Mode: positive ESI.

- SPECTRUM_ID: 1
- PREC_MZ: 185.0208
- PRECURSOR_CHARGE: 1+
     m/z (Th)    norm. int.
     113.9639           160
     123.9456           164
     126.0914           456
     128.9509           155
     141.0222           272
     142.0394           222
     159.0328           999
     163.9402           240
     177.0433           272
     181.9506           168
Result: Likely iron adduct ion: FeC3H12N3ONa+. (p = 0.94). Retention time: 47 s.

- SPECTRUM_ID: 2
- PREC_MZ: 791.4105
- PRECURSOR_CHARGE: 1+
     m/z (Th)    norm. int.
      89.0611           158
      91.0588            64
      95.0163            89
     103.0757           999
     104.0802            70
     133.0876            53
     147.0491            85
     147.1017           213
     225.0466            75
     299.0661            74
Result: Small ions: 89.0611 C4H9O2+. Retention time: 642 s.

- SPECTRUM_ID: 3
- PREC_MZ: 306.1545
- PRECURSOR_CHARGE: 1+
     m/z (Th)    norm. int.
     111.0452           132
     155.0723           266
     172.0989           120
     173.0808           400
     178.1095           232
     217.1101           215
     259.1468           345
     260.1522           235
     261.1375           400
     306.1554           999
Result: Composition C11H25NNaO7+; not identified further. Another ion of the same compound would help confirm this. Retention time: 104 s.

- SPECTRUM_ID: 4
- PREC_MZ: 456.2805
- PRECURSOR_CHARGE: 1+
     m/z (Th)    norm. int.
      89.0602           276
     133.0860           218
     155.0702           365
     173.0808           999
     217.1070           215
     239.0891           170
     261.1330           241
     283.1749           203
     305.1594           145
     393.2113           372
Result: Tentatively CCOCCOCCOCCOCCOCCOCCOC(=O)CCCCC(=O)O or a related isomer (C20H38O10, [M+NH4]+). (p = 0.50). Retention time: 163 s.
Peaks:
  393.2113: C18H33O9+ (loss of C2H9NO)
  283.1749: C12H27O7+
  89.0602: C4H9O2+
Ranked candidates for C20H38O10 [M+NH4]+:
  CCOCCOCCOCCOCCOCCOCCOC(=O)CCCCC(=O)O 0.18
  none of these 0.82

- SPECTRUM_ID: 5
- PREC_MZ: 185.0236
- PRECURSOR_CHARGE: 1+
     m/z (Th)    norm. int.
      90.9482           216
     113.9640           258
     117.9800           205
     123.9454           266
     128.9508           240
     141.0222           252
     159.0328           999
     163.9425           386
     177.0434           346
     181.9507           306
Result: Likely iron adduct ion: FeC3H12N3ONa+. (p = 0.94). Retention time: 54 s.

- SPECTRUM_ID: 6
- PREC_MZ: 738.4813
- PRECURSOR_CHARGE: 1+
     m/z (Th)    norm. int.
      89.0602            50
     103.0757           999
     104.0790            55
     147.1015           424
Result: Small ions: 89.0602 C4H9O2+. Candidate ion formulas, none certain: C40H68NO11+, score 0.12. Retention time: 224 s.

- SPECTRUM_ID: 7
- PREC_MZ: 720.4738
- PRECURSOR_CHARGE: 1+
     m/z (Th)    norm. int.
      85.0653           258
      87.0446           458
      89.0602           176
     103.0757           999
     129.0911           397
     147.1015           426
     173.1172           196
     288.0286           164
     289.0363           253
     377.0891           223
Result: Likely formula C33H66O15 ([M+NH4]+, ion C33H70NO15+). (p = 0.89). Retention time: 251 s.
Peaks:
  173.1172: C9H17O3+
  147.1015: C7H15O3+
  129.0911: C7H13O2+
  103.0757: C5H11O2+
  89.0602: C4H9O2+
  87.0446: C4H7O2+
  85.0653: C5H9O+

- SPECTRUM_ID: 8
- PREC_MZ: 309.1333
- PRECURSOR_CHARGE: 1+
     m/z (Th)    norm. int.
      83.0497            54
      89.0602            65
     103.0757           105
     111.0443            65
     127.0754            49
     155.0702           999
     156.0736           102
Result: Ion formula probably C16H21O6+. (p = 0.79). Retention time: 190 s.
Peaks:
  127.0754: C7H11O2+
  111.0443: C6H7O2+
  103.0757: C5H11O2+
  89.0602: C4H9O2+
  83.0497: C5H7O+

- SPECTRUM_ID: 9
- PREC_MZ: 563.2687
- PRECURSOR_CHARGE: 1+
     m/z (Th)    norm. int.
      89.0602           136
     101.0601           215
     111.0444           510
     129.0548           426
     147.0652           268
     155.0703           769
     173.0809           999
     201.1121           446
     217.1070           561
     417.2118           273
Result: Likely formula C26H42O13 ([M+H]+, ion C26H43O13+). (p = 0.82). Retention time: 268 s.
Peaks:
  417.2118: C20H33O9+
  201.1121: C10H17O4+
  147.0652: C6H11O4+
  129.0548: C6H9O3+
  111.0444: C6H7O2+
  101.0601: C5H9O2+
  89.0602: C4H9O2+

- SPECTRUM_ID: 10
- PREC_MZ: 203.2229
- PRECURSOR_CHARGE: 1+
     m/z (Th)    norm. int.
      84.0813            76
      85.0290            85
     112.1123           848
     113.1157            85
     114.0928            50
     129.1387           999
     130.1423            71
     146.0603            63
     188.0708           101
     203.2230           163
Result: Tentatively Spermine, NCCCNCCCCNCCCN (C10H26N4, [M+H]+). (p = 0.67). Retention time: 86 s.
Peaks:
  203.2230: precursor
  129.1387: C7H17N2+ (loss of C3H10N2)
  84.0813: C5H10N+
Ranked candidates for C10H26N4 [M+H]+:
  Spermine, NCCCNCCCCNCCCN 0.67
  none of these 0.33

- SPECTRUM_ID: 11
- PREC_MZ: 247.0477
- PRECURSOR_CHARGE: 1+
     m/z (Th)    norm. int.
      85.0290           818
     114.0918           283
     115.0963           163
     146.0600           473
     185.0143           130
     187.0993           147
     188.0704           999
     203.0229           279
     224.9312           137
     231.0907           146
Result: Small ions: 85.0290 C4H5O2+. Retention time: 82 s.

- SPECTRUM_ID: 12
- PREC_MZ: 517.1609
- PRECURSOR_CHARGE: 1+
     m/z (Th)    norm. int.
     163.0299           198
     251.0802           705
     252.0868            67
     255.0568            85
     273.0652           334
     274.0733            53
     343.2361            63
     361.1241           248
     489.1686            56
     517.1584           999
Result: Not annotated. Retention time: 665 s.

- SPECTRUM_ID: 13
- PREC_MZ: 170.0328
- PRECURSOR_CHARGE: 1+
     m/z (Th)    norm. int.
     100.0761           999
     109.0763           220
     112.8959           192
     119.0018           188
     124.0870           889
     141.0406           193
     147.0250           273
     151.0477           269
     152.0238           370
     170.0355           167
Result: Precursor loses H2O to 152.0238. Retention time: 21 s.

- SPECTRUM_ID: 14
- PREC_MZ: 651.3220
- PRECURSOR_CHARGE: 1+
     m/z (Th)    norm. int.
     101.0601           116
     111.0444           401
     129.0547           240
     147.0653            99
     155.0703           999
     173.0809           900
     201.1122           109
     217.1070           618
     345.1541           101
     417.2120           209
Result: Candidate ion formulas, none certain: C30H51O15+, score 0.83. The first would be C30H50O15 as [M+H]+. If C30H51O15+: main product ions: 417.2120 C20H33O9+, 345.1541 C16H25O8+, 201.1122 C10H17O4+, 147.0653 C6H11O4+, 129.0547 C6H9O3+, 111.0444 C6H7O2+, 101.0601 C5H9O2+. Retention time: 271 s.

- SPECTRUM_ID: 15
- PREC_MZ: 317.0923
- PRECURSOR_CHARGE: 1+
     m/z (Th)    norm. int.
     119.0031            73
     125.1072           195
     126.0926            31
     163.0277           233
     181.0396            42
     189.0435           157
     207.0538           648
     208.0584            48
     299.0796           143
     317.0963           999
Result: Candidate ion formulas, none certain: C11H17N4O5S+, score 0.11. Retention time: 136 s.

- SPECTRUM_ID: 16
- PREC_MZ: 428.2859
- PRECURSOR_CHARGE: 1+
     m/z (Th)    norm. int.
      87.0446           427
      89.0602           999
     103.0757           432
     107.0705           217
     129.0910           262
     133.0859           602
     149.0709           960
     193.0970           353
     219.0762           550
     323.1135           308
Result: Ion formula probably C19H42NO9+. (p = 0.89). Retention time: 179 s.
Peaks:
  129.0910: C7H13O2+
  107.0705: C4H11O3+
  103.0757: C5H11O2+
  89.0602: C4H9O2+
  87.0446: C4H7O2+

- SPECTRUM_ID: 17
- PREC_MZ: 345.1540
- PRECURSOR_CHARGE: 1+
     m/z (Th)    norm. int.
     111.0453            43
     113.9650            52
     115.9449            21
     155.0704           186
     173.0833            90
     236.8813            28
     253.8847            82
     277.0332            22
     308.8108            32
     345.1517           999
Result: Small ions: 111.0453 C6H7O2+. Retention time: 677 s.

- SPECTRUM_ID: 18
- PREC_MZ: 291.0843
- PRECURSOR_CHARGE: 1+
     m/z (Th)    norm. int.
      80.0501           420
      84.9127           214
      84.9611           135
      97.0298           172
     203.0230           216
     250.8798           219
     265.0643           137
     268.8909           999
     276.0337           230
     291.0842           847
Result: Small ions: 97.0298 C5H5O2+, 80.0501 C5H6N+. Retention time: 46 s.

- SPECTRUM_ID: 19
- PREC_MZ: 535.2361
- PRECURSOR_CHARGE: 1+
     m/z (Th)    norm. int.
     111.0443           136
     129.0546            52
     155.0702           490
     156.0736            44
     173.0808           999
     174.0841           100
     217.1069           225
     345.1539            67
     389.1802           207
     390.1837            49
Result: Likely formula C24H38O13 ([M+H]+, ion C24H39O13+). (p = 0.90). Retention time: 244 s.
Peaks:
  389.1802: C18H29O9+
  345.1539: C16H25O8+
  129.0546: C6H9O3+
  111.0443: C6H7O2+
Ranked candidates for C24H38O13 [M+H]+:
  O=C(O)CCCCC(=O)OCCOCCOC(=O)CCCCC(=O)OCCOC(=O)CCCCC(=O)O (in silico) 0.10
  none of these 0.90

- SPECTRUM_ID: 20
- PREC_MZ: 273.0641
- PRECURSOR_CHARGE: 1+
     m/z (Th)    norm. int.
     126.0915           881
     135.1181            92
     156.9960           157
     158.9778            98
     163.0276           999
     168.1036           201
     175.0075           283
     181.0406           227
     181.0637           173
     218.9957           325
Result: No annotation. Retention time: 140 s.

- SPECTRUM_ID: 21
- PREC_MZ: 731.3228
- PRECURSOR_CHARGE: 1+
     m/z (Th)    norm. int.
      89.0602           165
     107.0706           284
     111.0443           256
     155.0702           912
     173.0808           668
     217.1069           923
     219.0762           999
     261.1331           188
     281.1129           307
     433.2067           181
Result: Small ions: 107.0706 C4H11O3+, 89.0602 C4H9O2+. Retention time: 251 s.

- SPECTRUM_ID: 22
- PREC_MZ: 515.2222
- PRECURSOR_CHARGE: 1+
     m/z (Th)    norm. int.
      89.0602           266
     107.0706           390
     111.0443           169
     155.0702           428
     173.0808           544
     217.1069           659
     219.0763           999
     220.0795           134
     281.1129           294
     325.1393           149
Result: Small ions: 107.0706 C4H11O3+, 89.0602 C4H9O2+. Candidate ion formulas, none certain: C23H35N2O11+, score 0.34; C27H35N2O6S+, score 0.21. Retention time: 194 s.

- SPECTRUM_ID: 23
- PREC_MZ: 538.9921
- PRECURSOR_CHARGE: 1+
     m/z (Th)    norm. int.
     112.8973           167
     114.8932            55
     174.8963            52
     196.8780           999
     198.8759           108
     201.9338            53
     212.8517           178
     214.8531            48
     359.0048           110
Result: Reads as inorganic or metal-containing ion. (p = 0.80). Retention time: 22 s.

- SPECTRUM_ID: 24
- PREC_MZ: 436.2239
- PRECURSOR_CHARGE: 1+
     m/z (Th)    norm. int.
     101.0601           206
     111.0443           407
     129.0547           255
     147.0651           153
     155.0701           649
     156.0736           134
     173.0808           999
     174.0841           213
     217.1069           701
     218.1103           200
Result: Likely formula C20H34O10 ([M+H]+, ion C20H35O10+). What was isolated is the M+1 isotope of that ion. (p = 0.75). Retention time: 217 s.

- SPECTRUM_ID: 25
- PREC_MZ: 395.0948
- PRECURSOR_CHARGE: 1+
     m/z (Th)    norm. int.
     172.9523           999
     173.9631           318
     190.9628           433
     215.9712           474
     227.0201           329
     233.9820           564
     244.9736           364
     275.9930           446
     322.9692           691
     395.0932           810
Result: Unknown. Retention time: 24 s.

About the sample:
Species: Homo sapiens
MS platform: Q Exactive
Preparation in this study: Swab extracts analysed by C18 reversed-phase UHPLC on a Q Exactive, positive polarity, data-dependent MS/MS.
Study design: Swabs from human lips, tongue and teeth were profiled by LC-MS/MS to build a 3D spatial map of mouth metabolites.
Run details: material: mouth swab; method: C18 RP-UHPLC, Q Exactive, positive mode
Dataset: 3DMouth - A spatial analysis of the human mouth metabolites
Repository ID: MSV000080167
